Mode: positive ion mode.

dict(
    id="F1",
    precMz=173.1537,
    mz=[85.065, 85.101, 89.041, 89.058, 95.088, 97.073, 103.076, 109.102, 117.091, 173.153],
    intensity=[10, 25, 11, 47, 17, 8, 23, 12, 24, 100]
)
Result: Neutral losses: C4H8 to 117.091. Assigned ions: 117.091 C6H13O2+, 85.101 C6H13+. Likely formula C10H20O2 ([M+H]+, ion C10H21O2+). Retention 290 s.

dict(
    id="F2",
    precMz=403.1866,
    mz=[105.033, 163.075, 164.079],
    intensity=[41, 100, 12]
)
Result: Fragments: 163.075 C10H11O2+, 105.033 C7H5O+. Best ion formula, uncertain: C21H27N2O6+. Retention 334 s.

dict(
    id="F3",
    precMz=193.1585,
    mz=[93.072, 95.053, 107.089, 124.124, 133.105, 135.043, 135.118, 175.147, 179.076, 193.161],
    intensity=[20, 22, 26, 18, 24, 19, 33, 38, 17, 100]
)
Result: Neutral losses: H2O to 175.147. No confident formula. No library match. Retention 309 s.

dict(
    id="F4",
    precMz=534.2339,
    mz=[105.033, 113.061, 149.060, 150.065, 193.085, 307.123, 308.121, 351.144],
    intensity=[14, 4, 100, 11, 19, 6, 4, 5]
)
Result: Likely formula C27H32O10 ([M+NH4]+, ion C27H36NO10+). Likely class: Benzene and substituted derivatives. A better scan would help confirm this. Retention 311 s.
Candidates for C27H32O10 [M+NH4]+, with the chance of each: O=C(CCCC(=O)OCCOCCOC(=O)c1ccccc1)OCCOCCOC(=O)c1ccccc1 (in silico): 0.13 | CC(CC(=O)OCCOCCOC(=O)c1ccccc1)C(=O)OCCOCCOC(=O)c1ccccc1 (in silico): 0.03 | none of these: 0.84

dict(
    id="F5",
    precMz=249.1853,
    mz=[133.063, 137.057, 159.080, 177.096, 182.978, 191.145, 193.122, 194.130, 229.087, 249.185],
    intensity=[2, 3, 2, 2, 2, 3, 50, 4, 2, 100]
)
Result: Neutral losses: C4H8 to 193.122. Likely formula C16H24O2 ([M+H]+, ion C16H25O2+). A better scan would help confirm this. Retention 319 s.

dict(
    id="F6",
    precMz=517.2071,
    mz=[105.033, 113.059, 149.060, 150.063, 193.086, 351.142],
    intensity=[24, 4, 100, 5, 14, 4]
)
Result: Main product ions: 193.086 C11H13O3+, 149.060 C9H9O2+, 105.033 C7H5O+. Likely formula C27H32O10 ([M+H]+, ion C27H33O10+). Likely class: Benzene and substituted derivatives. Retention 310 s.
Candidates for C27H32O10 [M+H]+, with the chance of each: O=C(CCCC(=O)OCCOCCOC(=O)c1ccccc1)OCCOCCOC(=O)c1ccccc1 (in silico): 0.15 | CC(C)(C(=O)OCCOCCOC(=O)c1ccccc1)C(=O)OCCOCCOC(=O)c1ccccc1 (in silico): 0.03 | none of these: 0.82

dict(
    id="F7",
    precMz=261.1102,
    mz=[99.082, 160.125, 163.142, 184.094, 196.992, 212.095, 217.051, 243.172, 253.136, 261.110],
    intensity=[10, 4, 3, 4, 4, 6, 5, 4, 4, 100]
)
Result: Best ion formula, uncertain: C13H18NaO4+. A better scan would help confirm this. Retention 279 s.

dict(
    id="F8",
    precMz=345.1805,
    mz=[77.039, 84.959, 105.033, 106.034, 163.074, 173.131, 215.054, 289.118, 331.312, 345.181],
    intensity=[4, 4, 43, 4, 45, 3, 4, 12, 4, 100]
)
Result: Neutral losses: C4H8 to 289.118. [M+Na]+ of C15H31O5P; best candidate, uncertain: butyl 3-dibutoxyphosphorylpropanoate, CCCCOC(=O)CCP(=O)(OCCCC)OCCCC. Likely class: Organic phosphonic acids and derivatives. This ion alone may not settle the call. Retention 312 s.

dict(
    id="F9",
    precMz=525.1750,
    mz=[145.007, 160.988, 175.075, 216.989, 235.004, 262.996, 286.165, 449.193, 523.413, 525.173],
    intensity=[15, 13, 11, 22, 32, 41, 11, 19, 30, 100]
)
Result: Best ion formula, uncertain: C26H30NaO10+. This ion alone may not settle the call. Retention 298 s.

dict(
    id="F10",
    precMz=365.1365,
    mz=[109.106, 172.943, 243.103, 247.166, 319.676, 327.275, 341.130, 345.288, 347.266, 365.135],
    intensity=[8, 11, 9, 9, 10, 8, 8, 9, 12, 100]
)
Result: Best ion formula, uncertain: C20H22NaO5+. A better scan would help confirm this. Retention 298 s.

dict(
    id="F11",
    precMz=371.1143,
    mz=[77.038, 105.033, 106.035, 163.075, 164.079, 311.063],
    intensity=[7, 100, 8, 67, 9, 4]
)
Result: Best ion formula, uncertain: C20H19O7+. A better scan would help confirm this. Retention 333 s.

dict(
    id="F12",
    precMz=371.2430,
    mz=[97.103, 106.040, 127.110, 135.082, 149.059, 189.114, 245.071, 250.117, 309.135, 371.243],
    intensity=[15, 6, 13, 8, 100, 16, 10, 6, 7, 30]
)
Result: Best ion formula, uncertain: C20H35O6+. A better scan would help confirm this. Retention 292 s.

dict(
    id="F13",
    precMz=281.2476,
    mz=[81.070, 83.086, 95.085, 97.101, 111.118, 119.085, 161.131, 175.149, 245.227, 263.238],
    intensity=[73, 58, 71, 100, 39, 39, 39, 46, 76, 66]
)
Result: Neutral losses: 2 H2O to 245.227. Assigned ions: 245.227 C18H29+, 97.101 C7H13+. Composition C18H33O2+; not identified further. Retention 332 s.

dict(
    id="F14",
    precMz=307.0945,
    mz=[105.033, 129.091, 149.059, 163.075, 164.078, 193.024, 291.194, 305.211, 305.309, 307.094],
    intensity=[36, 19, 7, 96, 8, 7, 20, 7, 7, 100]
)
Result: Fragments: 163.075 C10H11O2+, 149.059 C9H9O2+, 105.033 C7H5O+. Best ion formula, uncertain: C17H16NaO4+. Retention 312 s.
Candidates for C17H16O4 [M+Na]+, with the chance of each: CC(COC(=O)c1ccccc1)OC(=O)c1ccccc1: 0.21 | 3-benzoyloxypropyl benzoate, O=C(OCCCOC(=O)c1ccccc1)c1ccccc1: 0.05 | none of these: 0.74

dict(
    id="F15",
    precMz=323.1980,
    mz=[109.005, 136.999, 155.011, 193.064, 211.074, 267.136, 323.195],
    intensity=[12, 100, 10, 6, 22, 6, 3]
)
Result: Main product ions: 211.074 C7H16O5P+, 136.999 C3H6O4P+. [M+H]+ of C15H31O5P, probably butyl 3-dibutoxyphosphorylpropanoate, CCCCOC(=O)CCP(=O)(OCCCC)OCCCC. Likely class: Organic phosphonic acids and derivatives. Retention 311 s.
Candidates for C15H31O5P [M+H]+, with the chance of each: butyl 3-dibutoxyphosphorylpropanoate, CCCCOC(=O)CCP(=O)(OCCCC)OCCCC: 0.73 | none of these: 0.27

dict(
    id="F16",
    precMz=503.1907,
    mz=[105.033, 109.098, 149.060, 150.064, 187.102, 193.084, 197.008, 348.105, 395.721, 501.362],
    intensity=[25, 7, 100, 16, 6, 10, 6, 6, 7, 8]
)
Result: Likely formula C26H30O10 ([M+H]+, ion C26H31O10+). A better scan would help confirm this. Retention 297 s.
Candidates for C26H30O10 [M+H]+, with the chance of each: O=C(CCC(=O)OCCOCCOC(=O)c1ccccc1)OCCOCCOC(=O)c1ccccc1 (in silico): 0.20 | none of these: 0.80

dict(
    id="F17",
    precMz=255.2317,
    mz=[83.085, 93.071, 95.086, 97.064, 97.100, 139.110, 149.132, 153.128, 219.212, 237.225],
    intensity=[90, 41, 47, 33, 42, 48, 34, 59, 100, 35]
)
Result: Composition C16H31O2+; not identified further. A better scan would help confirm this. Retention 309 s.

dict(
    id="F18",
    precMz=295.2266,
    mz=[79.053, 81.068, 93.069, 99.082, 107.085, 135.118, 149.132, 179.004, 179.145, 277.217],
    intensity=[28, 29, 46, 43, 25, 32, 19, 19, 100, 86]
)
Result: Neutral losses: H2O to 277.217. Composition C18H31O3+; not identified further. A better scan would help confirm this. Retention 326 s.

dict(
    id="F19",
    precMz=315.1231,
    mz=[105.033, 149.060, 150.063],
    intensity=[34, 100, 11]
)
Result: Peaks explained: 149.060 C9H9O2+, 105.033 C7H5O+. [M+H]+ of C18H18O5, probably Diethylene glycol dibenzoate, O=C(OCCOCCOC(=O)c1ccccc1)c1ccccc1. Retention 323 s.
Candidates for C18H18O5 [M+H]+, with the chance of each: Diethylene glycol dibenzoate, O=C(OCCOCCOC(=O)c1ccccc1)c1ccccc1: 0.82 | none of these: 0.18

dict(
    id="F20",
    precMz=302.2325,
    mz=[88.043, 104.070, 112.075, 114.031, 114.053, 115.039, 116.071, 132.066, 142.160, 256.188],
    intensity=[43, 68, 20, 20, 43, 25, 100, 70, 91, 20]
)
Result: Fragment formulas: 132.066 C5H10NO3+, 116.071 C5H10NO2+, 104.070 C4H10NO2+. Best ion formula, uncertain: C16H32NO4+. Retention 276 s.

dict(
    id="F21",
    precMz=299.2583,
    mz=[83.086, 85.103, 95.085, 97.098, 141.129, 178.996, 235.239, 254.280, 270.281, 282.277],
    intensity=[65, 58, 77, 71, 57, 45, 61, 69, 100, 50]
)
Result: Assigned ions: 95.085 C7H11+, 83.086 C6H11+. Best ion formula, uncertain: C18H35O3+. Much of the strong signal is not assigned to this ion. Retention 296 s.

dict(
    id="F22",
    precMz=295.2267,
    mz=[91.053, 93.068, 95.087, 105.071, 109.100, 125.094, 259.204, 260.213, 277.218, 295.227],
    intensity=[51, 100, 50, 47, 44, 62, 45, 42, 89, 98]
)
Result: Fragments: 105.071 C8H9+, 91.053 C7H7+. Composition C18H31O3+; not identified further. Retention 275 s.

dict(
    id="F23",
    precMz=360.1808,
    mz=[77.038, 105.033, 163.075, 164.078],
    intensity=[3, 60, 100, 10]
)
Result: Fragment formulas: 163.075 C10H11O2+, 105.033 C7H5O+. [M+NH4]+ of C20H22O5; probably Di(propylene glycol) dibenzoate, CC(COCC(C)OC(=O)c1ccccc1)OC(=O)c1ccccc1 or a near isomer. Likely class: Benzene and substituted derivatives. Retention 329 s.
Candidates for C20H22O5 [M+NH4]+, with the chance of each: Di(propylene glycol) dibenzoate, CC(COCC(C)OC(=O)c1ccccc1)OC(=O)c1ccccc1: 0.31 | 2-(2-benzoyloxypropoxy)propyl benzoate, CC(COC(=O)c1ccccc1)OCC(C)OC(=O)c1ccccc1: 0.14 | 2-(1-benzoyloxypropan-2-yloxy)propyl benzoate, CC(COC(=O)c1ccccc1)OC(C)COC(=O)c1ccccc1: 0.06 | 3-(3-benzoyloxypropoxy)propyl benzoate, O=C(OCCCOCCCOC(=O)c1ccccc1)c1ccccc1: 0.04 | none of these: 0.45

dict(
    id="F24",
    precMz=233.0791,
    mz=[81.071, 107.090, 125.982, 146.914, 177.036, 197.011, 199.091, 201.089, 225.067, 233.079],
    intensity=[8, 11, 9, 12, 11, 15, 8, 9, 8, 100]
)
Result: Best ion formula, uncertain: C11H14NaO4+. A better scan would help confirm this. Retention 297 s.

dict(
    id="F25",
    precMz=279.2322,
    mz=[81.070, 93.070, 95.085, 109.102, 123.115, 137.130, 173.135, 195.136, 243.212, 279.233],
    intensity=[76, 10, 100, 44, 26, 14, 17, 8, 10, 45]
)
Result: Composition C18H31O2+; not identified further. A better scan would help confirm this. Retention 317 s.

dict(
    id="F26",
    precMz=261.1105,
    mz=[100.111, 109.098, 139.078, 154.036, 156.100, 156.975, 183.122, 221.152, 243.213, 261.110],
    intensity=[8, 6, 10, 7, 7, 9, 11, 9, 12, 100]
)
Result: Best ion formula, uncertain: C13H18NaO4+. This ion alone may not settle the call. Retention 314 s.

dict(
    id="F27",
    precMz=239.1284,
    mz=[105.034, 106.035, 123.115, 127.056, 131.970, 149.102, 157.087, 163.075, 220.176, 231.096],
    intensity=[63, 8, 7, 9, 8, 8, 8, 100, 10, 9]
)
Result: Assigned ions: 163.075 C10H11O2+, 105.034 C7H5O+. Best ion formula, uncertain: C13H19O4+. Retention 282 s.

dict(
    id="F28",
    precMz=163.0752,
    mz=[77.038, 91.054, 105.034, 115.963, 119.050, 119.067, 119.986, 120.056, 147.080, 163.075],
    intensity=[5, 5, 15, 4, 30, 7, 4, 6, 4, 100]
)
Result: Peaks explained: 119.050 C8H7O+, 105.034 C7H5O+, 91.054 C7H7+, 77.038 C6H5+. Best ion formula, uncertain: C10H11O2+. Retention 305 s.

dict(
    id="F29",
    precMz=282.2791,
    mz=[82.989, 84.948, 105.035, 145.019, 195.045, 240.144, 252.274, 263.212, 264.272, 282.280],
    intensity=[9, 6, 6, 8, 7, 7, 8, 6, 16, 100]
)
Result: Best ion formula, uncertain: C18H36NO+. Retention 283 s.

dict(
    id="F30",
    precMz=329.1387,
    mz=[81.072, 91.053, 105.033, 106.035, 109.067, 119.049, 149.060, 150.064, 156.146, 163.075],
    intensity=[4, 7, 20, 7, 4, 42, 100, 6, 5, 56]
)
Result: Likely formula C19H20O5 ([M+H]+, ion C19H21O5+). A better scan would help confirm this. Retention 306 s.

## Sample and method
Sample origin: Homo sapiens
Acquired on: maXis
Preparation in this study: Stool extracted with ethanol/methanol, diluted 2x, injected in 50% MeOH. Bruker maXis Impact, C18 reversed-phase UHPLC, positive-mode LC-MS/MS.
Treatment: antibiotic use within <6 months
Extract: 90% EtOH
Clinical group: vaginal birth
Material: stool
Project: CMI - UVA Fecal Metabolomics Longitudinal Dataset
Keywords: CMI, GNPS, Fecal, Metabolomics
